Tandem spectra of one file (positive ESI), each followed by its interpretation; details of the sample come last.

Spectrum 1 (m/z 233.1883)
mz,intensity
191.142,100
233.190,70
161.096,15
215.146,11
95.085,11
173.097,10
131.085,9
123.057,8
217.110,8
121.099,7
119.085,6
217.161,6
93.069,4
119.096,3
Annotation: Mass differences fit C3H6 to 191.142. Ranked ion formulas (unconfirmed): C16H25O+ 0.21. Observed at 1.0 min.

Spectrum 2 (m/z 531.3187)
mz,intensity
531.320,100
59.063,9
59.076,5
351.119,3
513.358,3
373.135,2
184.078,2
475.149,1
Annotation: Ion formula C24H49N2NaO7P+; adduct and structure open. Another ion of the same compound would help confirm this. Observed at 1.0 min.

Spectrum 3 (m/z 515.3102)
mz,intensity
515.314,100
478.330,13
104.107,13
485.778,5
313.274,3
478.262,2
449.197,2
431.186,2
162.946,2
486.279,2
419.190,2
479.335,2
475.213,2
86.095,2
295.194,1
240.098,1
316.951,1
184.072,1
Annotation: Low-mass fragments fit 104.107 C5H14NO+, 86.095 C5H12N+. Often a marker: 104.107 (choline); isomers are possible. Observed at 1.6 min.

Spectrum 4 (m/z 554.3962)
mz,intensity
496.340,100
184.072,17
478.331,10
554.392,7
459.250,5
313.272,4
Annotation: Ranked ion formulas (unconfirmed): C33H52N3O4+ 0.11. Observed at 1.6 min.

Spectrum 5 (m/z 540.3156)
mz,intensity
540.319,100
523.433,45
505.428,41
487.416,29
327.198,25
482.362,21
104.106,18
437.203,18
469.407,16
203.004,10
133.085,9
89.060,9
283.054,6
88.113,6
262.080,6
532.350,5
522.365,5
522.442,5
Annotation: Low-mass fragments fit 104.106 C5H14NO+, 89.060 C4H9O2+, 88.113 C5H14N+. Often a marker: 104.106 (choline), 89.060 (polyethylene glycol unit); isomers are possible. Observed at 2.1 min.

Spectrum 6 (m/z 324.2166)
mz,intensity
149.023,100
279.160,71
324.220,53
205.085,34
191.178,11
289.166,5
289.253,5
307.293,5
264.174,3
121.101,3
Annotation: Mass differences fit C2H7N to 279.160. Ranked ion formulas (unconfirmed): C18H30NO4+ 0.74. Under C18H30NO4+: assigned ions: 279.160 C16H23O4+, 191.178 C14H23+, 149.023 C8H5O3+. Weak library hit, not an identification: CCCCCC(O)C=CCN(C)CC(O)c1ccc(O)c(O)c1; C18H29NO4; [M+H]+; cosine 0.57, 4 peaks. Observed at 2.2 min.

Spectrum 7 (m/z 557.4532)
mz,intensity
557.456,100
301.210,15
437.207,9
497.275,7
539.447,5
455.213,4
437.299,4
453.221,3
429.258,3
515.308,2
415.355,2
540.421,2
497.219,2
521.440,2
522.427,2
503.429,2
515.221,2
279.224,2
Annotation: Best ion formula, uncertain: C36H61O4+. A better scan would help confirm this. Observed at 2.2 min.

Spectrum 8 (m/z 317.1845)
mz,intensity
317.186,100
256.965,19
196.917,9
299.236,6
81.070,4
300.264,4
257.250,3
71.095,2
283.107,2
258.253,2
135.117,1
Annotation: Low-mass fragments fit 135.117 C10H15+, 81.070 C6H9+. Observed at 2.3 min.

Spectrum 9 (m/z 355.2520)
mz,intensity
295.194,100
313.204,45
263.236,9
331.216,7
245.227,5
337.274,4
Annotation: Mass differences fit C3H6 to 313.204. Ranked ion formulas (unconfirmed): C19H36N2O2P+ 0.17. Observed at 2.3 min.

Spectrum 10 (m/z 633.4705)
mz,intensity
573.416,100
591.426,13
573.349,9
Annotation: Mass differences fit C3H6 to 591.426. Ranked ion formulas (unconfirmed): C38H65O7+ 0.19. Observed at 2.3 min.

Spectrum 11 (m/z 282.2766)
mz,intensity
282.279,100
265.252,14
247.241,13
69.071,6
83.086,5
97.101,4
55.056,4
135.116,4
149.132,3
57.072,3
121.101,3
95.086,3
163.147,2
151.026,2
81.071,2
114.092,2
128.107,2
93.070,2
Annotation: Tentatively the lipid FA 18:1 amide (C18H35NO, [M+H]+). Observed at 2.7 min.
Peak assignments: 282.279 = C18H36NO+ precursor; 265.252 = C18H33O+ loss of NH3; 247.241 = C18H31+ loss of H2O + NH3; 149.132 = C11H17+; 135.116 = C10H15+; 128.107 = C7H14NO+; 121.101 = C9H13+; 114.092 = C6H12NO+; 97.101 = C7H13+; 95.086 = C7H11+; 93.070 = C7H9+; 83.086 = C6H11+; 81.071 = C6H9+; 69.071 = C5H9+

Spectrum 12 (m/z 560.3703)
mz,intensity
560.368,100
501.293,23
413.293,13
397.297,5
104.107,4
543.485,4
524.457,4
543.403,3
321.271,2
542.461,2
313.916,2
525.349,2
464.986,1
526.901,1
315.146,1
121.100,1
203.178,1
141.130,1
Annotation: Ion C27H56NNaO7P+, likely [M+Na]+ of C27H56NO7P; structure open. A better scan would help confirm this. Observed at 3.0 min.
Peak assignments: 560.368 = C27H56NNaO7P+ precursor; 501.293 = C24H47NaO7P+ loss of C3H9N; 104.107 = C5H14NO+

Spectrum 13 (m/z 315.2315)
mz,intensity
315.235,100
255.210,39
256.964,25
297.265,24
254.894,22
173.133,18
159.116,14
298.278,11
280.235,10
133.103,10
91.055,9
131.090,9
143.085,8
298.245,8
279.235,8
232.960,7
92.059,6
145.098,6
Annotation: Ion C21H31O2+, likely [M+H]+ of C21H30O2; structure open. Observed at 3.0 min.

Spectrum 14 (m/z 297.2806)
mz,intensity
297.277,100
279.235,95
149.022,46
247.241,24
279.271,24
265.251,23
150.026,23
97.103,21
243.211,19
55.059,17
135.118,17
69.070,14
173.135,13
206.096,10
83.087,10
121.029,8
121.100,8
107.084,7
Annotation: Best ion formula, uncertain: C19H37O2+. Observed at 3.1 min.

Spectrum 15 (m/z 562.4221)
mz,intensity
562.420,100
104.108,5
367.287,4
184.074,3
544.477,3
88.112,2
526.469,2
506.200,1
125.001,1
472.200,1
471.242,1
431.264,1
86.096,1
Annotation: Tentatively the lipid LPC O-22:2 (C30H60NO6P, [M+H]+). Observed at 3.2 min.

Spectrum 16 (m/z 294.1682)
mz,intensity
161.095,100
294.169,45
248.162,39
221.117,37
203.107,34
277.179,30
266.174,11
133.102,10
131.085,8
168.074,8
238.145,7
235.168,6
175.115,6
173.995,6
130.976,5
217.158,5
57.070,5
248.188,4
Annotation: Mass differences fit CO to 266.174, CH2O2 to 248.162. Ranked ion formulas (unconfirmed): C16H24NO4+ 0.63. The first would be C16H23NO4 as [M+H]+. Under C16H24NO4+: fragment formulas: 266.174 C15H24NO3+, 248.162 C15H22NO2+, 238.145 C13H20NO3+, 235.168 C15H23O2+, 221.117 C13H17O3+, 217.158 C15H21O+, 203.107 C13H15O2+, 161.095 C11H13O+, 133.102 C10H13+, 131.085 C10H11+, 57.070 C4H9+. Observed at 3.4 min.

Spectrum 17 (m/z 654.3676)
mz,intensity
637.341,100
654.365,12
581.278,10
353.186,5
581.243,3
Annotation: Mass differences fit NH3 to 637.341. Ranked ion formulas (unconfirmed): C43H48N3O3+ 0.16. Observed at 3.4 min.

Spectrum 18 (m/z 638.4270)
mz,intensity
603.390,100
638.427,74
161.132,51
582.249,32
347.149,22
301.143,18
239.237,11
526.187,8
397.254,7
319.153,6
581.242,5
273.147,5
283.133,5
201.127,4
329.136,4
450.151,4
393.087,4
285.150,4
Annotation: Ion C35H60NO9+, likely [M+NH4]+ of C35H56O9; structure open. Observed at 3.5 min.
Peak assignments: 638.427 = C35H60NO9+ precursor; 603.390 = C35H55O8+ loss of H2O + NH3; 347.149 = C19H23O6+; 329.136 = C19H21O5+; 319.153 = C18H23O5+; 301.143 = C18H21O4+; 283.133 = C18H19O3+; 273.147 = C17H21O3+; 239.237 = C16H31O+; 201.127 = C14H17O+; 161.132 = C12H17+

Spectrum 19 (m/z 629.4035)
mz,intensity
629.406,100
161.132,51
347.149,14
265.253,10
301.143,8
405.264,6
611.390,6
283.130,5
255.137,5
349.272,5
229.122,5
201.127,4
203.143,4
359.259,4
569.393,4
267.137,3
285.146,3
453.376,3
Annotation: Mass differences fit H2O to 611.390. Ranked ion formulas (unconfirmed): C37H57O8+ 0.76; C35H58NaO8+ 0.11. The first would be C37H56O8 as [M+H]+. Under C37H57O8+: fragments: 611.390 C37H55O7+, 453.376 C31H49O2+, 405.264 C24H37O5+, 359.259 C23H35O3+, 349.272 C22H37O3+, 347.149 C19H23O6+, 301.143 C18H21O4+, 285.146 C18H21O3+, 283.130 C18H19O3+, 267.137 C18H19O2+, 265.253 C18H33O+, 255.137 C17H19O2+, 229.122 C15H17O2+, 203.143 C14H19O+, 201.127 C14H17O+, 161.132 C12H17+. Observed at 3.6 min.

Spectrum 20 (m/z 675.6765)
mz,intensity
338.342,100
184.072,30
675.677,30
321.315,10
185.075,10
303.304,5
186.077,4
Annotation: Likely the lipid FA 22:1 amide (C22H43NO, [2M+H]+). Another ion of the same compound would help confirm this. Observed at 4.5 min.
Peak assignments: 675.677 = C44H87N2O2+ precursor; 338.342 = C22H44NO+; 321.315 = C22H41O+; 303.304 = C22H39+

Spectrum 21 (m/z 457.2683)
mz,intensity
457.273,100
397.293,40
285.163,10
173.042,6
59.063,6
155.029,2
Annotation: Best ion formula, uncertain: C26H42KO4+. Another ion of the same compound would help confirm this. Observed at 4.9 min.

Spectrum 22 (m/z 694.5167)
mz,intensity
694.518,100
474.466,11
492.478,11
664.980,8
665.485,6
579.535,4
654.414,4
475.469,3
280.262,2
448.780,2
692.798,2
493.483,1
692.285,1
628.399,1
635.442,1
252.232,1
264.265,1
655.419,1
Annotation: Mass differences fit C3H9N to 635.442. Observed at 5.2 min.

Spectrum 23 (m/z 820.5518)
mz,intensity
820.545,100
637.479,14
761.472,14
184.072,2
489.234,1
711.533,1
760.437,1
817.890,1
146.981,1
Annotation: Ion C44H80NNaO9P+, likely [M+Na]+ of C44H80NO9P; structure open. A better scan would help confirm this. Observed at 5.6 min.
Peak assignments: 820.545 = C44H80NNaO9P+ precursor; 761.472 = C41H71NaO9P+ loss of C3H9N

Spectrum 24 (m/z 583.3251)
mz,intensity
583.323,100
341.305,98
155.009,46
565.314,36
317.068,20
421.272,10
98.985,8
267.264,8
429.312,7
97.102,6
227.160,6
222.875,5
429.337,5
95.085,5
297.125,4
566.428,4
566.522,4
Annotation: Likely the lipid LPI 18:0 (C27H53O12P, [M+H-H2O]+). Observed at 5.9 min.
Peak assignments: 583.323 = C27H52O11P+ precursor; 565.314 = C27H50O10P+ loss of H2O; 429.312 = C24H46O4P+; 421.272 = C21H42O6P+; 341.305 = C21H41O3+; 155.009 = C3H8O5P+; 98.985 = H4O4P+; 97.102 = C7H13+; 95.085 = C7H11+

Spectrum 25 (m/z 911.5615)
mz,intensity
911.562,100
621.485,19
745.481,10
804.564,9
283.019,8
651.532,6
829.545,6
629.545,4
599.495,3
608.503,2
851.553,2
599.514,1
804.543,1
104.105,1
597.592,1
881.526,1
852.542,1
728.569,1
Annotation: Ion C47H85NaO13P+, likely [M+Na]+ of C47H85O13P; structure open. Observed at 6.1 min.

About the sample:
Organism or sample type: Homo sapiens
Preparation in this study: Serum lipid extraction.
Clinical group: benign multiple sclerosis
Material: serum
Method: LC-QTOF positive mode
Data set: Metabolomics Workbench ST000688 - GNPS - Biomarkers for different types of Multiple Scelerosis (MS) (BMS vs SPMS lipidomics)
